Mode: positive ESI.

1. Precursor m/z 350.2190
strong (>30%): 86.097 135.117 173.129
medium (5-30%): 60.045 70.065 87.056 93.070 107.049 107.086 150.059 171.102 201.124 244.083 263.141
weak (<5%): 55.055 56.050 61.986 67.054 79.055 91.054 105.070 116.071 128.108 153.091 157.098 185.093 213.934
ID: By mass alone: 173.129 C8H17N2O2+, 171.102 C9H15O3+, 135.117 C10H15+, 107.086 C8H11+, 93.070 C7H9+, 87.056 C3H7N2O+, 86.097 C5H12N+, 70.065 C4H8N+, 60.045 C2H6NO+. Possible markers: 86.097 (leucine or isoleucine immonium), 70.065 (proline immonium). Retention time: 225 s.

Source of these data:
Organism or sample type: Mus musculus
Mass spectrometer: Q Exactive
Title: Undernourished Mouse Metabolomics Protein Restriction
